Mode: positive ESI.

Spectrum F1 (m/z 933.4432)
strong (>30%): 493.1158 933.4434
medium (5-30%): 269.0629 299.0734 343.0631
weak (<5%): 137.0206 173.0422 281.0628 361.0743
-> [M+Na]+ of C46H70O18; a weak lead is CC1(C)CCC2C(=O)CC3(C)C(=CCC4C5(C)CCC(OC6OC(C(=O)O)C(O)C(OC7OCC(O)C(O)C7O)C6OC6OC(CO)C(O)C(O)C6O)C(C)(C=O)C5CCC43C)C2C1 or something close to it. (p = 0.51). RT = 6.7 min.
Possible structures for C46H70O18 [M+Na]+ (probability): CC1(C)CCC2C(=O)CC3(C)C(=CCC4C5(C)CCC(OC6OC(C(=O)O)C(O)C(OC7OCC(O)C(O)C7O)C6OC6OC(CO)C(O)C(O)C6O)C(C)(C=O)C5CCC43C)C2C1 (18%); other (82%)
Assigned peaks: 269.0629 C10H14NaO7+; 299.0734 C11H16NaO8+; 343.0631 C12H16NaO10+; 933.4434 C46H70NaO18+ precursor

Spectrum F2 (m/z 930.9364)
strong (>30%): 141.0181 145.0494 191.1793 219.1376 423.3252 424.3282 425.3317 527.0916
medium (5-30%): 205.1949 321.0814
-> No formula scored well. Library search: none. RT = 6.7 min

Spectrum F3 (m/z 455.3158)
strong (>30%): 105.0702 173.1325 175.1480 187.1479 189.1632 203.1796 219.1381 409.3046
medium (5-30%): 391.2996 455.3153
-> Ion formula C29H43O4+; adduct and structure open. (p = 1.00). RT = 6.9 min.
Assigned peaks: 105.0702 C8H9+; 173.1325 C13H17+; 175.1480 C13H19+; 187.1479 C14H19+; 189.1632 C14H21+; 203.1796 C15H23+; 219.1381 C14H19O2+; 391.2996 C28H39O+ (CH2O2 + H2O lost); 455.3153 C29H43O4+ precursor

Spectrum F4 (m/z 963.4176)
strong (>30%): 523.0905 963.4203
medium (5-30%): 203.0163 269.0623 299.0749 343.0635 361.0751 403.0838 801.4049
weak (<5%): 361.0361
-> C46H68NaO20+; most likely C46H68O20 as [M+Na]+. No structure assigned. RT = 6.9 min

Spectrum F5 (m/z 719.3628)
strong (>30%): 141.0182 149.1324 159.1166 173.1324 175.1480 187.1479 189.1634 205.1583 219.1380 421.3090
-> Ranked ion formulas (unconfirmed): C38H55O13+ 0.67. If right, neutral C38H54O13, [M+H]+. Under C38H55O13+: main product ions: 421.3090 C29H41O2+, 219.1380 C14H19O2+, 205.1583 C14H21O+, 189.1634 C14H21+, 187.1479 C14H19+, 175.1480 C13H19+, 173.1324 C13H17+, 159.1166 C12H15+, 149.1324 C11H17+, 141.0182 C6H5O4+. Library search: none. RT = 6.9 min

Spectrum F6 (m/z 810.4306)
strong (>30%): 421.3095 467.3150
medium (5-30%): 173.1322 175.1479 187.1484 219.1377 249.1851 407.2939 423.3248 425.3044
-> Best ion formula, uncertain: C42H65O15+. What was isolated is the M+1 isotope of that ion. (p = 0.61). RT = 7.0 min

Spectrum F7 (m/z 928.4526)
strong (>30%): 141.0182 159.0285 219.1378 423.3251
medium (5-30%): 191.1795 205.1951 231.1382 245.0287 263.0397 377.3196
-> No formula scored well. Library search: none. RT = 7.1 min

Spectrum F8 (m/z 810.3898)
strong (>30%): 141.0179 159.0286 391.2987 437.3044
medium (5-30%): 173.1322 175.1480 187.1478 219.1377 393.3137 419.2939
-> C40H60NO16+; most likely C40H56O16 as [M+NH4]+. No structure assigned. (p = 0.89). RT = 7.1 min.
Assigned peaks: 141.0179 C6H5O4+; 159.0286 C6H7O5+; 173.1322 C13H17+; 175.1480 C13H19+; 187.1478 C14H19+; 219.1377 C14H19O2+; 391.2987 C28H39O+; 393.3137 C28H41O+; 419.2939 C29H39O2+; 437.3044 C29H41O3+

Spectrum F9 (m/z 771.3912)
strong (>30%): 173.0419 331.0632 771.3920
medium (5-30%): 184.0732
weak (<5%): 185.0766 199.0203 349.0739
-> [M+Na]+ of C40H60O13; a weak lead is Pfaffoside A, CC12CCC3(C(=O)O)C(C1)C1=CCC4C5(C)CCC(OC6OC(C(=O)O)C(O)C(O)C6OC6OCC(O)C(O)C6O)C(C)(C)C5CCC4(C)C1(C)CC23 or something close to it. (p = 0.52). RT = 7.3 min.
Possible structures for C40H60O13 [M+Na]+ (probability): C=C1CCC2(C(=O)O)CCC3(C)C(=CCC4C5(C)CCC(OC6OC(C(=O)O)C(O)C(OC7OCC(O)C(O)C7O)C6O)C(C)(C)C5CCC43C)C2C1 (10%); Pfaffoside A, CC12CCC3(C(=O)O)C(C1)C1=CCC4C5(C)CCC(OC6OC(C(=O)O)C(O)C(O)C6OC6OCC(O)C(O)C6O)C(C)(C)C5CCC4(C)C1(C)CC23 (8%); other (82%)
Assigned peaks: 173.0419 C5H10NaO5+; 184.0732 C9H12O4+•; 331.0632 C11H16NaO10+; 771.3920 C40H60NaO13+ precursor

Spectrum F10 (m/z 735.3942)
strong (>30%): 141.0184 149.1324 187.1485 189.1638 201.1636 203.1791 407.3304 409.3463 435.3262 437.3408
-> C39H59O13+; most likely C39H58O13 as [M+H]+. No structure assigned. Likely class: Prenol lipids. (p = 0.77). RT = 7.3 min.
Assigned peaks: 141.0184 C6H5O4+; 149.1324 C11H17+; 187.1485 C14H19+; 189.1638 C14H21+; 201.1636 C15H21+; 203.1791 C15H23+; 407.3304 C29H43O+; 409.3463 C29H45O+; 435.3262 C30H43O2+; 437.3408 C30H45O2+

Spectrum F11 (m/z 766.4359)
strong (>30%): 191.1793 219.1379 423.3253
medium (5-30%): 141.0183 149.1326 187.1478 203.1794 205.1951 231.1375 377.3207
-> [M+NH4]+ of C40H60O13; a weak lead is Pfaffoside A, CC12CCC3(C(=O)O)C(C1)C1=CCC4C5(C)CCC(OC6OC(C(=O)O)C(O)C(O)C6OC6OCC(O)C(O)C6O)C(C)(C)C5CCC4(C)C1(C)CC23 or something close to it. (p = 0.52). RT = 7.3 min.
Assigned peaks: 141.0183 C6H5O4+; 149.1326 C11H17+; 187.1478 C14H19+; 191.1793 C14H23+; 203.1794 C15H23+; 205.1951 C15H25+; 219.1379 C14H19O2+; 231.1375 C15H19O2+; 377.3207 C28H41+; 423.3253 C29H43O2+

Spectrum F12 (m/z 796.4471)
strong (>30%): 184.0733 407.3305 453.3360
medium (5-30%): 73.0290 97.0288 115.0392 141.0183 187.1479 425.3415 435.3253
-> Fragments with one fitting formula: 115.0392 C5H7O3+, 97.0288 C5H5O2+, 73.0290 C3H5O2+. No formula scored well. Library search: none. RT = 7.3 min

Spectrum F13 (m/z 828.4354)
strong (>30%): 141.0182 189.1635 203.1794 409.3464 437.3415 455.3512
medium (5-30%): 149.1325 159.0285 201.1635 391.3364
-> [M+NH4]+ of C41H62O16; a weak lead is Betavulgaroside VII, CC1(C)CCC2(C(=O)O)CCC3(C)C(=CCC4C5(C)CCC(OC6OC(C(=O)O)C(O)C(OC(OCC(=O)O)C(O)C(=O)O)C6O)C(C)(CO)C5CCC43C)C2C1 or something close to it. Likely class: Prenol lipids. (p = 0.51). RT = 7.4 min.
Possible structures for C41H62O16 [M+NH4]+ (probability): Betavulgaroside VII, CC1(C)CCC2(C(=O)O)CCC3(C)C(=CCC4C5(C)CCC(OC6OC(C(=O)O)C(O)C(OC(OCC(=O)O)C(O)C(=O)O)C6O)C(C)(CO)C5CCC43C)C2C1 (23%); other (77%)
Assigned peaks: 141.0182 C6H5O4+; 149.1325 C11H17+; 159.0285 C6H7O5+; 189.1635 C14H21+; 201.1635 C15H21+; 203.1794 C15H23+; 391.3364 C29H43+; 409.3464 C29H45O+; 437.3415 C30H45O2+; 455.3512 C30H47O3+

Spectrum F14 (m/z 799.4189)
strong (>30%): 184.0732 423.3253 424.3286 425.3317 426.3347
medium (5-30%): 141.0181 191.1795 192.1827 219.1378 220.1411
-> No formula scored well. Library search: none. RT = 7.4 min

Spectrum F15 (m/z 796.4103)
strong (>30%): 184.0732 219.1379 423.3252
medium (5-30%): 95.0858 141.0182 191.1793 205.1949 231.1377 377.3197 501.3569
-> Fragments with one fitting formula: 95.0858 C7H11+. No formula scored well. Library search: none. RT = 7.5 min

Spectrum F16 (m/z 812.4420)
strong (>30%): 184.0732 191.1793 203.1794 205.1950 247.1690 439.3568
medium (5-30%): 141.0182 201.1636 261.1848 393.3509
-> No formula scored well. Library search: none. RT = 7.7 min

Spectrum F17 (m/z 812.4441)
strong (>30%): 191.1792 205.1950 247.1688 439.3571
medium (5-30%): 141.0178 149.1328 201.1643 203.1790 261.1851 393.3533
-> [M+NH4]+ of C41H62O15; a weak lead is Betavulgaroside IV, CC1(C)CCC2(C(=O)O)CCC3(C)C(=CCC4C5(C)CCC(OC6OC(C(=O)O)C(O)C(OC(OCC(=O)O)C(O)C(=O)O)C6O)C(C)(C)C5CCC43C)C2C1 or something close to it. Likely class: Prenol lipids. (p = 0.51). RT = 8.6 min.
Possible structures for C41H62O15 [M+NH4]+ (probability): Betavulgaroside IV, CC1(C)CCC2(C(=O)O)CCC3(C)C(=CCC4C5(C)CCC(OC6OC(C(=O)O)C(O)C(OC(OCC(=O)O)C(O)C(=O)O)C6O)C(C)(C)C5CCC43C)C2C1 (39%); CC1C(OC2OC(C(=O)O)C(O)C(O)C2OC2OC(C(=O)O)C(O)C(O)C2O)CCC2(C)C1CCC1(C)C2CC=C2C3CC(C)(C(=O)O)CCC3(C)CCC21C (7%); other (54%)
Assigned peaks: 141.0178 C6H5O4+; 149.1328 C11H17+; 191.1792 C14H23+; 201.1643 C15H21+; 203.1790 C15H23+; 205.1950 C15H25+; 247.1688 C16H23O2+; 261.1851 C17H25O2+; 393.3533 C29H45+; 439.3571 C30H47O2+

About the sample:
Organism or sample type: Beta vulgaris
Instrument: Orbitrap Fusion
Material: stem
Setting: botanical garden, adult live plants
Study: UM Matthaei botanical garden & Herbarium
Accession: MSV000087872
